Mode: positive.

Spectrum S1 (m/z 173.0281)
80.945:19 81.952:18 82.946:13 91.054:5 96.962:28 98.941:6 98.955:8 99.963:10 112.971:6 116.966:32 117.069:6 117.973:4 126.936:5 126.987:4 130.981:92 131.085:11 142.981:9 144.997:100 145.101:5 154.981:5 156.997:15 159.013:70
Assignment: Likely inorganic or metal-containing ion. A better scan would help confirm this. (p = 0.78). Eluted at 14.2 min.

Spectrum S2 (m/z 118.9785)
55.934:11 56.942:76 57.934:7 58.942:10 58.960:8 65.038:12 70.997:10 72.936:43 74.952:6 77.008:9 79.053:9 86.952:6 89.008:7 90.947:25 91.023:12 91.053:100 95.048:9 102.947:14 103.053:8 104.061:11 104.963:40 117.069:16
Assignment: Probably not a sample metabolite as such: iron adduct ion, FeC2H7O2+. (p = 0.97). Eluted at 14.2 min.

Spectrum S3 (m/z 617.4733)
81.069:3[C6H9+] 83.085:3[C6H11+] 95.085:4[C7H11+] 109.100:3[C8H13+] 176.948:2 333.058:2 337.233:18[C18H34NaO4+] 339.215:2 339.249:57[C18H36NaO4+] 617.472:100[precursor]
Assignment: Best ion formula, uncertain: C36H66NaO6+. Another ion of the same compound would help confirm this. (p = 0.68). Eluted at 14.2 min.

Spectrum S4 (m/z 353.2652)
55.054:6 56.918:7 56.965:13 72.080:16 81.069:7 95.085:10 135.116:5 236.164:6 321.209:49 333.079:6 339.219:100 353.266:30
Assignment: Best ion formula, uncertain: C19H38NaO4+. A better scan would help confirm this. Some main peaks are unassigned, so the spectrum may be mixed. Eluted at 14.3 min.

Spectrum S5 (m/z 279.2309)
55.054:10[C4H7+] 56.964:4 57.069:15[C4H9+] 67.054:48[C5H7+] 69.069:8[C5H9+] 71.085:8[C5H11+] 79.054:7[C6H7+] 81.069:55[C6H9+] 83.085:3 91.054:4 93.069:8[C7H9+] 95.085:40[C7H11+] 107.085:7[C8H11+] 109.100:20[C8H13+] 121.101:7[C9H13+] 123.116:8[C9H15+] 135.116:6[C10H15+] 137.132:4[C10H17+] 147.116:3 149.022:100 265.111:4 279.231:7[precursor]
Assignment: Ion formula C18H31O2+; adduct and structure open. (p = 1.00). Eluted at 14.2 min.

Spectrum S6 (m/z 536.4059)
60.080:4[C3H10N+] 86.096:10[C5H12N+] 104.106:100[C5H14NO+] 124.999:6[C2H6O4P+] 184.073:18[C5H15NO4P+] 536.405:15[precursor]
Assignment: Probably LPC O-20:1, C28H58NO6P, as [M+H]+. (p = 0.87). Eluted at 14.2 min.

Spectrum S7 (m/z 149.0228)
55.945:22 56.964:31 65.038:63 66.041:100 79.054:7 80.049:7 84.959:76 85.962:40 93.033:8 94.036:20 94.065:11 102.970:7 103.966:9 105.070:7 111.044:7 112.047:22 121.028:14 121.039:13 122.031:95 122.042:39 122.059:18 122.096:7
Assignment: Ion formula C8H5O3+; adduct and structure open. A better scan would help confirm this. Some main peaks are unassigned, so the spectrum may be mixed. Eluted at 14.3 min.

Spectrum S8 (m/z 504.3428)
69.069:5[C5H9+] 71.072:9 73.046:9 81.069:6[C6H9+] 83.085:6[C6H11+] 86.096:100[C5H12N+] 91.056:9 95.084:6[C7H11+] 97.100:6[C7H13+] 124.999:25[C2H6O4P+] 149.044:10 163.014:31[C5H8O4P+] 167.054:15 168.056:5 181.024:9[C5H10O5P+] 184.072:7[C5H15NO4P+] 299.060:19 300.061:16 301.058:6 345.974:6 445.268:15[C23H42O6P+ (loss of C3H9N)] 504.342:90[precursor]
Assignment: Best ion formula, uncertain: C26H51NO6P+. (p = 0.84). Eluted at 14.2 min.

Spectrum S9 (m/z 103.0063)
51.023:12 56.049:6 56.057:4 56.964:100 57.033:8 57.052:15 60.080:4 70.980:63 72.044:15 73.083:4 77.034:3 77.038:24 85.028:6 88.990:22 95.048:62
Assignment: Probably not a sample metabolite as such: calcium adduct ion, CaC2H7O2+. (p = 0.65). Eluted at 14.2 min.

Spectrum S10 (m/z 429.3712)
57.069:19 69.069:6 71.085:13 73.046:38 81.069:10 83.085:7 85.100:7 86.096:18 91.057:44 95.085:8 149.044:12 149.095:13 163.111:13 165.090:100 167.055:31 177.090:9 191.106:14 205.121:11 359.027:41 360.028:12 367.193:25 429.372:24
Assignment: Fragments with one fitting formula: 165.090 C10H13O2+, 163.111 C11H15O+, 149.095 C10H13O+, 149.044 C5H9O5+, 95.085 C7H11+, 86.096 C5H12N+, 85.100 C6H13+, 83.085 C6H11+, 81.069 C6H9+, 71.085 C5H11+, 69.069 C5H9+, 57.069 C4H9+. Eluted at 14.2 min.

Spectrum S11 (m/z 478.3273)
55.054:3 56.049:2 57.069:9[C4H9+] 71.072:8 71.085:6[C5H11+] 75.964:3 83.085:3 85.101:5[C6H13+] 86.096:100[C5H12N+] 87.099:24 95.085:6[C7H11+] 124.999:32[C2H6O4P+] 163.014:33[C5H8O4P+] 164.018:9 176.888:3 181.026:6 181.170:3 184.072:11[C5H15NO4P+] 198.126:3 242.934:3 243.157:2 420.257:17
Assignment: A weak lead: LPC 16:0, C24H50NO7P, [M+H-H2O]+. (p = 0.54). Eluted at 14.4 min.

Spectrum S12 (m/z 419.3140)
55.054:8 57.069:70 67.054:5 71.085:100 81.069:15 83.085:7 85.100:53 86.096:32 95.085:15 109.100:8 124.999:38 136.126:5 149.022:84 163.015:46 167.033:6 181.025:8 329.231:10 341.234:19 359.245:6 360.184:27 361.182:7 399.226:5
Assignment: Fragments with one fitting formula: 109.100 C8H13+, 95.085 C7H11+, 86.096 C5H12N+, 85.100 C6H13+, 83.085 C6H11+, 81.069 C6H9+, 71.085 C5H11+, 67.054 C5H7+, 57.069 C4H9+, 55.054 C4H7+. Eluted at 14.2 min.

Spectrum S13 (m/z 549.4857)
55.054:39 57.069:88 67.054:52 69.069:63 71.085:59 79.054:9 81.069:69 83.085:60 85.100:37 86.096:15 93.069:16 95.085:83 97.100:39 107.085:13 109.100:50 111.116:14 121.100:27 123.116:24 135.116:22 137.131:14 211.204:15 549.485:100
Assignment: Fragments with one fitting formula: 137.131 C10H17+, 135.116 C10H15+, 123.116 C9H15+, 121.100 C9H13+, 111.116 C8H15+, 109.100 C8H13+, 107.085 C8H11+, 97.100 C7H13+, 95.085 C7H11+, 93.069 C7H9+, 86.096 C5H12N+, 85.100 C6H13+, 83.085 C6H11+, 81.069 C6H9+, 79.054 C6H7+, 71.085 C5H11+, 69.069 C5H9+, 67.054 C5H7+, 57.069 C4H9+, 55.054 C4H7+. Eluted at 14.2 min.

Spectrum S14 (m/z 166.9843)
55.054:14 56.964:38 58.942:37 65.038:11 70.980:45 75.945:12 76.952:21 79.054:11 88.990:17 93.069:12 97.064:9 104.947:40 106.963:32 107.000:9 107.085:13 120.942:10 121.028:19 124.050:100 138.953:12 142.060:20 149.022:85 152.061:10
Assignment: Likely inorganic or metal-containing ion. A better scan would help confirm this. (p = 0.78). Eluted at 14.3 min.

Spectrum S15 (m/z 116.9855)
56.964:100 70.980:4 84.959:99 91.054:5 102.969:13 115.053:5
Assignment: Likely inorganic or metal-containing ion. (p = 0.80). Eluted at 14.3 min.

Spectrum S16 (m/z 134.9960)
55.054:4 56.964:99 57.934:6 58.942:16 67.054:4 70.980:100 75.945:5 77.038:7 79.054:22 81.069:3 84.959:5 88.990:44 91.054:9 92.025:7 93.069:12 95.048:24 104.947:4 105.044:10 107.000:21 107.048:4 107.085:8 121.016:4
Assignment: Probably not a sample metabolite as such: calcium adduct ion, CaC2H7O4+. (p = 0.93). Eluted at 14.3 min.

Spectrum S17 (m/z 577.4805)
55.054:41[C4H7+] 57.069:80[C4H9+] 67.054:52[C5H7+] 69.069:74[C5H9+] 71.085:55[C5H11+] 79.054:16[C6H7+] 81.069:91[C6H9+] 83.085:65[C6H11+] 85.101:29[C6H13+] 93.069:27[C7H9+] 95.085:100[C7H11+] 97.100:65[C7H13+] 107.085:21[C8H11+] 109.100:53[C8H13+] 111.116:24[C8H15+] 121.100:65[C9H13+] 123.116:24[C9H15+] 135.116:25[C10H15+] 139.111:47[C9H15O+] 203.127:25[C10H19O4+] 279.231:18 559.470:19
Assignment: Best ion formula, uncertain: C36H65O5+. Eluted at 14.4 min.

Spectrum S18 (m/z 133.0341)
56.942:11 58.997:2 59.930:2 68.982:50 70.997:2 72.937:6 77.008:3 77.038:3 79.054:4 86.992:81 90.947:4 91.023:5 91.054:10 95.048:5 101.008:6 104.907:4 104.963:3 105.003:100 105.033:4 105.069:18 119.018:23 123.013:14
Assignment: Probably not a sample metabolite as such: magnesium adduct ion, MgC3H9O4+. (p = 0.97). Eluted at 14.2 min.

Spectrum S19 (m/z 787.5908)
60.080:3 86.096:14[C5H12N+] 87.099:4 124.999:7 184.073:100 185.076:34 186.077:25 187.080:3
Assignment: Best ion formula, uncertain: C41H85N2NaO8P+. Another ion of the same compound would help confirm this. (p = 0.65). Eluted at 14.3 min.

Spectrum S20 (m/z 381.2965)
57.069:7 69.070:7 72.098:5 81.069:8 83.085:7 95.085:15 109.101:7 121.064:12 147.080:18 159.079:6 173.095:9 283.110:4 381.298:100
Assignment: Formula candidates: C21H42NaO4+ (score 0.17, explains 88%). Fragments with one fitting formula: 121.064 C8H9O+, 109.101 C8H13+, 95.085 C7H11+, 83.085 C6H11+, 81.069 C6H9+, 69.070 C5H9+, 57.069 C4H9+. Eluted at 14.3 min.

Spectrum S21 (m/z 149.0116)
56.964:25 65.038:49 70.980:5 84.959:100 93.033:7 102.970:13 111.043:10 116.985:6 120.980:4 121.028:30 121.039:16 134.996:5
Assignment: Probably not a sample metabolite as such: calcium adduct ion, CaC3H9O4+. A better scan would help confirm this. (p = 0.94). Eluted at 14.4 min.

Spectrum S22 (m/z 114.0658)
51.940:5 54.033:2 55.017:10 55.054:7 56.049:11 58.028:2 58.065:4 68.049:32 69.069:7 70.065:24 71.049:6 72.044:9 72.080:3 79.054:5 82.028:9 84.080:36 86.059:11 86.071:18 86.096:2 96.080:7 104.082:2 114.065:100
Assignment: C4H8N3O+; most likely C4H7N3O as [M+H]+. No structure assigned. Eluted at 14.2 min.

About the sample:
Sample origin: Homo sapiens
Mass spectrometer: Orbitrap Fusion Lumos
Preparation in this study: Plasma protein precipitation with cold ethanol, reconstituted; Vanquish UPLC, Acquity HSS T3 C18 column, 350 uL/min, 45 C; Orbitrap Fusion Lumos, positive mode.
Sample metadata: extract: cold ethanol protein precipitation; group: suite 3 material C; method: C18 HSS T3, positive mode; material: plasma (NIST RM 8231 suite)
Title: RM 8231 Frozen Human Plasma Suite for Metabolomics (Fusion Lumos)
